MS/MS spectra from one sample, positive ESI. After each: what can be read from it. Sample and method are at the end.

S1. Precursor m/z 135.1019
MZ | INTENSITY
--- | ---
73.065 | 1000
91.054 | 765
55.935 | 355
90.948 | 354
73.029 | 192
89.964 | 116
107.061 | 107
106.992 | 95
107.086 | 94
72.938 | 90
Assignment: Ion C6H15O3+, likely [M+H]+ of C6H14O3; structure open. Observed at 0.1 min.

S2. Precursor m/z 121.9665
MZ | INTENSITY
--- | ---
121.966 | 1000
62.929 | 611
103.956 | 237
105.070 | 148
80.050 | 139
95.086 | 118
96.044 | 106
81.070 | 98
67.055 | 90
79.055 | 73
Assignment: Losses from the precursor: H2O to 103.956. Observed at 0.2 min.

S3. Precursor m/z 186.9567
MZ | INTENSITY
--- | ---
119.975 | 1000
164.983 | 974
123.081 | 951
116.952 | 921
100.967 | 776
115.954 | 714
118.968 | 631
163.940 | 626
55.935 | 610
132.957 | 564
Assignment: Likely inorganic or metal-containing ion. Estimated probability 0.80. Observed at 0.2 min.

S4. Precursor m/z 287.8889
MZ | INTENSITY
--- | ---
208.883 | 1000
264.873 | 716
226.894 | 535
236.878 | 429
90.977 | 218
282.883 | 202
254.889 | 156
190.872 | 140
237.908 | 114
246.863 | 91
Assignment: Likely inorganic or metal-containing ion. Estimated probability 0.80. Observed at 0.1 min.

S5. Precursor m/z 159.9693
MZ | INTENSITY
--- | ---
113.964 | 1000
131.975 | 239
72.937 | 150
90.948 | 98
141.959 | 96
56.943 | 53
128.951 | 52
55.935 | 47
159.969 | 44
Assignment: Likely inorganic or metal-containing ion. Estimated probability 0.80. Observed at 0.1 min.

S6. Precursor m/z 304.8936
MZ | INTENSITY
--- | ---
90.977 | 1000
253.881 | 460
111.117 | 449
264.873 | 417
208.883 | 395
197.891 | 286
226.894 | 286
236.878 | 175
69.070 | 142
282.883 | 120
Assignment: Likely inorganic or metal-containing ion. Estimated probability 0.80. Observed at 0.1 min.

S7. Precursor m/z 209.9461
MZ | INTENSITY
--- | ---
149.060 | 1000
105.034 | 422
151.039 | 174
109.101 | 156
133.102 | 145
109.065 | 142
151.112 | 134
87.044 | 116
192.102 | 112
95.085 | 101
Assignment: Unknown. Observed at 0.2 min.

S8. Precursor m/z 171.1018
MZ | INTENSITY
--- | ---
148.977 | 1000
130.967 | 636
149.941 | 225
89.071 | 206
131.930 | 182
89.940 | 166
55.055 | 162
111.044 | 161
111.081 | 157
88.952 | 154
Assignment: Ion C9H15O3+, likely [M+H]+ of C9H14O3; structure open. Some main peaks are unassigned, so the spectrum may be mixed. Observed at 0.2 min.

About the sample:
Mass spectrometer: Q Exactive
Study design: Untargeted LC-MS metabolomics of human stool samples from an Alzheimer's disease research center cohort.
This injection: run type: blank
Dataset: U19 Stanford ADRC Samples
Accession: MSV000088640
